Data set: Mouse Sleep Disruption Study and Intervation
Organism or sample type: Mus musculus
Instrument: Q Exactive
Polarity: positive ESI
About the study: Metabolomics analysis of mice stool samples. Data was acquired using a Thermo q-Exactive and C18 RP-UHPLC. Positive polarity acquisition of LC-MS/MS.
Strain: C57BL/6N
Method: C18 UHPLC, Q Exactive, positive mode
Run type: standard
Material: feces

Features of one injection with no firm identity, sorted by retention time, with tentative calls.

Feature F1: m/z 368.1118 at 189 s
{"peakList": {"59.0608": 17, "311.0819": 3, "350.0562": 1, "350.0995": [53, "C18H17NNaO5+"], "351.1034": 11, "368.1100": [100, "C18H19NNaO6+ (precursor)"]}}
Interpretation: Best ion formula, uncertain: C18H19NNaO6+. This scan alone may not settle the call. Confidence 0.59.

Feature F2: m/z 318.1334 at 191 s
{"peakList": {"142.0052": 7, "163.0992": [10, "C10H13NO+•"], "189.9723": 18, "200.1067": [7, "C13H14NO+"], "213.1143": 4, "228.1014": [9, "C14H14NO2+"], "244.0962": [5, "C14H14NO3+"], "272.0912": [67, "C15H14NO4+"], "273.0946": 16, "286.1431": 3, "290.1013": [100, "C15H16NO5+"], "291.1045": 17, "318.1331": [39, "C17H20NO5+ (precursor)"]}}
Interpretation: C17H20NO5+; most likely C17H19NO5 as [M+H]+. No structure assigned. This scan alone may not settle the call. Confidence 0.81.

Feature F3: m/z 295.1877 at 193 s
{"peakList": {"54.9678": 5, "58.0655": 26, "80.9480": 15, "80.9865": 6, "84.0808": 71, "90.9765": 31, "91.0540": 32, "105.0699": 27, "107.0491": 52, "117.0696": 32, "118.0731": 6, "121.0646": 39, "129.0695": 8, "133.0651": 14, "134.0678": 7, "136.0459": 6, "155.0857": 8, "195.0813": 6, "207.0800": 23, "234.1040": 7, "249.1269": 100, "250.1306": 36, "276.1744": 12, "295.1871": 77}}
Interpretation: Unassigned.

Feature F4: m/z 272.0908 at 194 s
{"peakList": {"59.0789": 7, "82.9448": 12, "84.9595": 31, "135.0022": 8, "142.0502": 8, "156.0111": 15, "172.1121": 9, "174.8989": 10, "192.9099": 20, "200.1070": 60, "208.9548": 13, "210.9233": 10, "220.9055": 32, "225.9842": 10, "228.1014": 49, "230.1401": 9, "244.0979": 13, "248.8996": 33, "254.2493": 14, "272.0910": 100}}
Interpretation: Best ion formula, uncertain: C15H14NO4+. This scan alone may not settle the call.

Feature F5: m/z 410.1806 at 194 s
{"peakList": {"153.0182": [6, "C7H5O4+"], "176.1070": [6, "C11H14NO+"], "178.0861": [45, "C10H12NO2+"], "188.1067": [9, "C12H14NO+"], "199.0229": [7, "C8H7O6+"], "200.1069": [8, "C13H14NO+"], "204.1018": [37, "C12H14NO2+"], "222.1131": [7, "C12H16NO3+"], "228.1019": [27, "C14H14NO2+"], "237.1357": [16, "C13H19NO3+•"], "254.0803": 8, "256.0965": 22, "260.1277": [11, "C15H18NO3+"], "272.0913": 20, "274.1428": [9, "C16H20NO3+"], "300.0859": [47, "C13H16O8+•"], "301.0895": 9, "304.1173": [27, "C16H18NO5+"], "306.1320": [11, "C16H20NO5+"], "318.0963": 7, "318.1328": [20, "C17H20NO5+"], "332.1119": [31, "C17H18NO6+"], "332.1493": [8, "C18H22NO5+"], "333.1157": 7, "334.1636": [8, "C18H24NO5+"], "336.1449": [6, "C17H22NO6+"], "346.1282": [26, "C18H20NO6+"], "347.1316": 6, "350.1595": [100, "C18H24NO6+"], "351.1625": 23, "364.1377": [9, "C18H22NO7+"], "378.1547": [38, "C19H24NO7+"], "379.1574": 8, "382.1856": [52, "C19H28NO7+"], "383.1886": 9, "410.1814": [10, "C20H28NO8+ (precursor)"]}}
Interpretation: C20H28NO8+; most likely C20H27NO8 as [M+H]+. No structure assigned. Confidence 0.85.

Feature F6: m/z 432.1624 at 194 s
{"peakList": {"90.9766": 5, "160.1119": [5, "C11H14N+"], "164.1066": 2, "169.0469": [4, "C6H10NaO4+"], "188.1068": [11, "C12H14NO+"], "202.1220": [5, "C13H16NO+"], "203.0934": 3, "204.1017": [38, "C12H14NO2+"], "205.1061": 7, "214.0833": 2, "218.1178": [9, "C13H16NO2+"], "220.1329": [4, "C13H18NO2+"], "222.1124": [19, "C12H16NO3+"], "226.0836": [5, "C12H13NNaO2+"], "232.0965": [5, "C13H14NO3+"], "236.1282": [15, "C13H18NO3+"], "249.0363": [6, "C10H10NaO6+"], "258.1102": [4, "C13H17NNaO3+"], "308.0870": 3, "309.0963": 2, "310.1023": 4, "322.1028": 3, "323.1120": 6, "327.1070": 5, "332.1472": 5, "338.1362": 4, "341.1229": 4, "354.1315": 8, "355.1356": 4, "356.1474": 4, "382.1261": 2, "400.1363": [100, "C19H23NNaO7+"], "401.1398": 24, "432.1629": [17, "C20H27NNaO8+ (precursor)"]}}
Interpretation: C20H27NNaO8+; most likely C20H27NO8 as [M+Na]+. No structure assigned. Another ion of the same compound would help confirm this. Confidence 0.78.

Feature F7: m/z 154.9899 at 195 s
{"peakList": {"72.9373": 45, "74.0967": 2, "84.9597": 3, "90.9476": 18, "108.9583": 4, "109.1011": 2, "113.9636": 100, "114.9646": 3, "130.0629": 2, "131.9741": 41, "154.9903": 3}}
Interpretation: Likely inorganic or metal-containing ion. Confidence 0.80.

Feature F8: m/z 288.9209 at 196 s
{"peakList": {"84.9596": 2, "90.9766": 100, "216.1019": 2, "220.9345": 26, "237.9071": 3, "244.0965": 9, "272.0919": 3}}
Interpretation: Likely inorganic or metal-containing ion. Confidence 0.80.
